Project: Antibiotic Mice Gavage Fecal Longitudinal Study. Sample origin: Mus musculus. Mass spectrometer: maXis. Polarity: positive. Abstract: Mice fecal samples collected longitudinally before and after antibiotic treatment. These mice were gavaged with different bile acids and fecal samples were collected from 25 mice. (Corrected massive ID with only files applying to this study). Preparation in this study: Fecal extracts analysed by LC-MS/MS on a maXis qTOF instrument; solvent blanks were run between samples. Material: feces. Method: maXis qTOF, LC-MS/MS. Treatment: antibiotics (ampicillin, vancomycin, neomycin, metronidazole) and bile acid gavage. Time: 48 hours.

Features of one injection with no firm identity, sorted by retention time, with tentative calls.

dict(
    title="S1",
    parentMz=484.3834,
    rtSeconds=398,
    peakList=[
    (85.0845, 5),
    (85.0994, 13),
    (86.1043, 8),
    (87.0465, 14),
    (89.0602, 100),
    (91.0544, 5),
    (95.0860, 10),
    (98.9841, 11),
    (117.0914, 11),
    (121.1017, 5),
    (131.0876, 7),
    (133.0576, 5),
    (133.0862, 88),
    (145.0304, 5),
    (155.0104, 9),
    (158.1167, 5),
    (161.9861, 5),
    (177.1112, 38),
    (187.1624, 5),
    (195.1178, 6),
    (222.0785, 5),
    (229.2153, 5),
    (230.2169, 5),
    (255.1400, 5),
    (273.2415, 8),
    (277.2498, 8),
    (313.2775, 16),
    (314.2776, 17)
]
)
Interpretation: Likely formula C24H50O8 ([M+NH4]+, ion C24H54NO8+).
Candidates for C24H50O8 [M+NH4]+, with the chance of each: CCCCCCCCCCOCCOCCOCCOCCOCCOCCOCCO (32%); OCCOCCOCCOCCCCCCCCCCCCOCCOCCOCCO (3%); not listed (65%)

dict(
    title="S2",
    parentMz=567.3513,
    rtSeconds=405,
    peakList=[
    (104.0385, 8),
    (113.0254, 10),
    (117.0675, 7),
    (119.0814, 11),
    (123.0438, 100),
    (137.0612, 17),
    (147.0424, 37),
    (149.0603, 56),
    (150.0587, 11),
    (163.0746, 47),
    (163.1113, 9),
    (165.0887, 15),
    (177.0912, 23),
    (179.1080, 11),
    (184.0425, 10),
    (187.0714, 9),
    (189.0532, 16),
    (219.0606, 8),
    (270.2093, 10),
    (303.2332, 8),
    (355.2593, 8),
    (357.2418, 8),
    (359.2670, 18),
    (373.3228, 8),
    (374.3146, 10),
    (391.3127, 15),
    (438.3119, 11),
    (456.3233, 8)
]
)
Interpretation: By mass alone: 163.1113 C11H15O+, 123.0438 C7H7O2+, 119.0814 C4H11N2O2+.

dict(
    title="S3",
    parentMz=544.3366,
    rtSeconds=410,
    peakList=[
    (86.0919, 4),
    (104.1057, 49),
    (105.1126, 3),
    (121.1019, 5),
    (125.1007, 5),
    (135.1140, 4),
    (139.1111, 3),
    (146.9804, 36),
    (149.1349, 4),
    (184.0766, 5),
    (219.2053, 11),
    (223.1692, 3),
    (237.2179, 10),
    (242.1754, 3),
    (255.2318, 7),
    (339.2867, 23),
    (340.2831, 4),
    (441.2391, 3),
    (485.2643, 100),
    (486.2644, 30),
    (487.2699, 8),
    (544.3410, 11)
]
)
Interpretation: Losses from the precursor: C3H9N to 485.2643. Probably LPC 18:1, C26H52NO7P, as [M+Na]+. This scan alone may not settle the call.

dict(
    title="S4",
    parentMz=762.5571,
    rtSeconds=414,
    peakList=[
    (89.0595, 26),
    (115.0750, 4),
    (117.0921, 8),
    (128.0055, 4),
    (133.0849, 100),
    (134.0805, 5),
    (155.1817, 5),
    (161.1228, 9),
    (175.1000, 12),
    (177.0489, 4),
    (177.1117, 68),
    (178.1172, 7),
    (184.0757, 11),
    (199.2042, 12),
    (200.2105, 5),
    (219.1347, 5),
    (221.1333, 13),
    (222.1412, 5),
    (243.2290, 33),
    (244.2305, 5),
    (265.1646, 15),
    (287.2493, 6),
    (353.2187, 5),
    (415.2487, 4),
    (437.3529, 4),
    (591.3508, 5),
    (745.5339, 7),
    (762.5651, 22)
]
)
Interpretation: Likely formula C37H76O14 ([M+NH4]+, ion C37H80NO14+). This scan alone may not settle the call.
Candidates for C37H76O14 [M+NH4]+, with the chance of each: CCCCCCCCCCCOCCOCCOCCOCCOCCOCCOCCOCCOCCOCCOCCOCCOCCO (15%); not listed (85%)

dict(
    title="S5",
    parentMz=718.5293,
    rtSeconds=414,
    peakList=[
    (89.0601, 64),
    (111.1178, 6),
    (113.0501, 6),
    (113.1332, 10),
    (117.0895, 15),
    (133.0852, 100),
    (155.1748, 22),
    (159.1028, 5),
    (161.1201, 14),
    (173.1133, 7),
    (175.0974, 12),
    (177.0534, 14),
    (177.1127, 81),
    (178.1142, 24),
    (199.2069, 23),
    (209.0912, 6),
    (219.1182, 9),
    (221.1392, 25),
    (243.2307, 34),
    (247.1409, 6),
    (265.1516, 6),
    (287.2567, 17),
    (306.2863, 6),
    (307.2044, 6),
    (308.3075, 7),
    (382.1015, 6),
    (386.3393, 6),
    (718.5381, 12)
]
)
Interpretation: By mass alone: 89.0601 C4H9O2+. Often a marker: 89.0601 (polyethylene glycol unit); isomers are possible.

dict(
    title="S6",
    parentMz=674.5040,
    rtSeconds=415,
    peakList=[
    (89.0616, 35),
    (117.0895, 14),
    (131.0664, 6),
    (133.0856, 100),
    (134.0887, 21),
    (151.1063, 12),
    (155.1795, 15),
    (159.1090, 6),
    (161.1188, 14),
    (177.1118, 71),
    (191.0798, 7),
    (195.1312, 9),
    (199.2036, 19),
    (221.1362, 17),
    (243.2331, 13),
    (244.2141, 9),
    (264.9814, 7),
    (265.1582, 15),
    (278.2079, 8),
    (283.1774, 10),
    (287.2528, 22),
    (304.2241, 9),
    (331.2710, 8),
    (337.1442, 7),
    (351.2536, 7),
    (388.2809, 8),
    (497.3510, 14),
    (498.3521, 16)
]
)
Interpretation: Likely formula C33H68O12 ([M+NH4]+, ion C33H72NO12+). Likely class: Organooxygen compounds.
Candidates for C33H68O12 [M+NH4]+, with the chance of each: CCCCCCCCCCCOCCOCCOCCOCCOCCOCCOCCOCCOCCOCCOCCO (14%); not listed (86%)

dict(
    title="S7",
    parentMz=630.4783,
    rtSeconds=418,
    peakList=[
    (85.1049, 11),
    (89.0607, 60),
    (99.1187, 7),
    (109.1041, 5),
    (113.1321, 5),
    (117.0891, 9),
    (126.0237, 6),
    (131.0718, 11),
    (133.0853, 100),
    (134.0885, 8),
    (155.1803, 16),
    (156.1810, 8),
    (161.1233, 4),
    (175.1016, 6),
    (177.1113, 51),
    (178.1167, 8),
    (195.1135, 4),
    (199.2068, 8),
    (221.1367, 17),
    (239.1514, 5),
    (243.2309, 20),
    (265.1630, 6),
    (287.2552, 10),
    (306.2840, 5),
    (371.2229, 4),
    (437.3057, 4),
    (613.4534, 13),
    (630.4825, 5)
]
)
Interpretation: Losses from the precursor: NH3 to 613.4534. Likely formula C31H64O11 ([M+NH4]+, ion C31H68NO11+). This scan alone may not settle the call.
Candidates for C31H64O11 [M+NH4]+, with the chance of each: CCCCCCCCCCCOCCOCCOCCOCCOCCOCCOCCOCCOCCOCCO (45%); CCCCCC(CCCCC)OCCOCCOCCOCCOCCOCCOCCOCCOCCOCCO (4%); CCCCCCOCCOCCOCCOCCOCCOCCOCCOCCOCCOCCOCCCCC (3%); not listed (48%)

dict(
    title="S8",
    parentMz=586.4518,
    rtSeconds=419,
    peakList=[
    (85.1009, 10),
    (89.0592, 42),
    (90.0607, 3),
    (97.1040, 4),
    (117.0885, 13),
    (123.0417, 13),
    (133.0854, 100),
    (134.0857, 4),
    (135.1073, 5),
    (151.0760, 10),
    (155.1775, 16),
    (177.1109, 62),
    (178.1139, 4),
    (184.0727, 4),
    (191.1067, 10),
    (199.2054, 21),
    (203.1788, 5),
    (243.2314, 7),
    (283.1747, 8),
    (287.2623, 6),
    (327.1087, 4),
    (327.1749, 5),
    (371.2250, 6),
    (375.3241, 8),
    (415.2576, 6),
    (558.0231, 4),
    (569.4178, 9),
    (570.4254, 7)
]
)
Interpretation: Likely formula C29H60O10 ([M+NH4]+, ion C29H64NO10+). Likely class: Organooxygen compounds.
Candidates for C29H60O10 [M+NH4]+, with the chance of each: CCCCCCCCCCCOCCOCCOCCOCCOCCOCCOCCOCCOCCO (43%); CCCCCCCCCCCCCOCOCOCCOCCOCCOCCOCCOCCOCCO (4%); not listed (53%)

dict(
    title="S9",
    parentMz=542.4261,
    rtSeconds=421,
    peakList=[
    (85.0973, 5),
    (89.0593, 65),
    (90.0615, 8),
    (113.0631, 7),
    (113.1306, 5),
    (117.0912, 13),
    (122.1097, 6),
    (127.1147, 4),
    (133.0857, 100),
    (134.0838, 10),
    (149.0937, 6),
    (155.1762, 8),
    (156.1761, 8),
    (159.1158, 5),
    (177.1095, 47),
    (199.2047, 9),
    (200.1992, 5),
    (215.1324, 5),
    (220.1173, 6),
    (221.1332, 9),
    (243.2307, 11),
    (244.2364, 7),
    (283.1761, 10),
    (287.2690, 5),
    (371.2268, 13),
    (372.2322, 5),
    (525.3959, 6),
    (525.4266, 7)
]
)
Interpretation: Tentatively CCCCCCCCCCCOCCOCCOCCOCCOCCOCCOCCOCCO or a related isomer (C27H56O9, [M+NH4]+). Likely class: Organooxygen compounds.
Candidates for C27H56O9 [M+NH4]+, with the chance of each: CCCCCCCCCCCOCCOCCOCCOCCOCCOCCOCCOCCO (44%); not listed (56%)

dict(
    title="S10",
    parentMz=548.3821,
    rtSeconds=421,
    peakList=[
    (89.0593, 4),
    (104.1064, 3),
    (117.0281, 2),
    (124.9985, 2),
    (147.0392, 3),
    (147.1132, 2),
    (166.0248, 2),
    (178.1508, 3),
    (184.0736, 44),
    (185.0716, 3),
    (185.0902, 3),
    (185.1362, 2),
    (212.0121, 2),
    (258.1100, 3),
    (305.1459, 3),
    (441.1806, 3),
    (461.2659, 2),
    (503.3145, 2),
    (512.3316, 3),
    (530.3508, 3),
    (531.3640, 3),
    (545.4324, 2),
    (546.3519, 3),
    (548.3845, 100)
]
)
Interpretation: By mass alone: 104.1064 C5H14NO+, 89.0593 C4H9O2+.

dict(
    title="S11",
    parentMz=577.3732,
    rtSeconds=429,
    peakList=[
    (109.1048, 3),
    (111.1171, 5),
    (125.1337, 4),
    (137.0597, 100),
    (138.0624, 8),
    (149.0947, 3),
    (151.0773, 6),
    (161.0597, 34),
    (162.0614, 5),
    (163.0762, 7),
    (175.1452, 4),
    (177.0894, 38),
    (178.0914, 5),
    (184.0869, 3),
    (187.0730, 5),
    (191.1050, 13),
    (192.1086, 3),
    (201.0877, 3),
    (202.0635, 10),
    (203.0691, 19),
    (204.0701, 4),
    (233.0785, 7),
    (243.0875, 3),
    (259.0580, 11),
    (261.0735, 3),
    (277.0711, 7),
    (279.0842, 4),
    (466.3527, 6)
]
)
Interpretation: By mass alone: 137.0597 C8H9O2+, 111.1171 C8H15+.

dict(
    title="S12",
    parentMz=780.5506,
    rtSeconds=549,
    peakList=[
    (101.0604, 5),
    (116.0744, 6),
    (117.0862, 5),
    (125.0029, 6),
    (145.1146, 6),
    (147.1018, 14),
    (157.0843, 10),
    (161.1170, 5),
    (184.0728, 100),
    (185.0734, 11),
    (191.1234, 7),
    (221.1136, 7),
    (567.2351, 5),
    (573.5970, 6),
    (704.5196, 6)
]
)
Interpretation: Ion formula probably C42H80NNaO8P+. Another ion of the same compound would help confirm this.

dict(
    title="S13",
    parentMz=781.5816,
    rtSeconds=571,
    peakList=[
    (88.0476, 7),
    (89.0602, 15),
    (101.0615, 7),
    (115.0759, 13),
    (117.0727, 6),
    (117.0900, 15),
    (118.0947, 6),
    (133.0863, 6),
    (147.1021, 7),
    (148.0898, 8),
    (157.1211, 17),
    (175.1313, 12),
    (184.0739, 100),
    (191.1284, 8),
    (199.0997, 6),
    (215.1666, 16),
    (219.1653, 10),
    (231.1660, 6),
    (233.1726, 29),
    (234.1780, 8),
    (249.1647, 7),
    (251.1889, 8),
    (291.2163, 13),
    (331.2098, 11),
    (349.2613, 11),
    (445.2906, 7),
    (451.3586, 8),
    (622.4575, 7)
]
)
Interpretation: By mass alone: 133.0863 C6H13O3+, 89.0602 C4H9O2+.

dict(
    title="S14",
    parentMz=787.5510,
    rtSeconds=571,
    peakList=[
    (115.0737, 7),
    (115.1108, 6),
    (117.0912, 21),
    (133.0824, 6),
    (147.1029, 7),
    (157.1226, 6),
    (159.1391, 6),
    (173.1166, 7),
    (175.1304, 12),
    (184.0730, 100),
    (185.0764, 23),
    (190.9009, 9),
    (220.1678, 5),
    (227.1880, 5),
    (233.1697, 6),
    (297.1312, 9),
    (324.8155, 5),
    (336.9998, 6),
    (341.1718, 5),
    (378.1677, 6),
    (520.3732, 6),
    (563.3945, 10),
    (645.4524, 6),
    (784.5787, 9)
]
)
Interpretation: By mass alone: 157.1226 C9H17O2+, 117.0912 C6H13O2+.

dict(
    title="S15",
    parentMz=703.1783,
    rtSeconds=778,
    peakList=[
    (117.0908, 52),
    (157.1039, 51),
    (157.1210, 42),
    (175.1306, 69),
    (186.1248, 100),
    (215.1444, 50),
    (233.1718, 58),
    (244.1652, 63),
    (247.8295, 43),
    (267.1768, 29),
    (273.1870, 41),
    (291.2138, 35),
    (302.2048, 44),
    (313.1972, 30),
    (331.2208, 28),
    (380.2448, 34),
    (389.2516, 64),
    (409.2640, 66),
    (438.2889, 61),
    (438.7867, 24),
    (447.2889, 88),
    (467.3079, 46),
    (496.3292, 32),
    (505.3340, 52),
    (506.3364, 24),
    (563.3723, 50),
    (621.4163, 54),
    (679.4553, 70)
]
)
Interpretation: By mass alone: 117.0908 C6H13O2+.
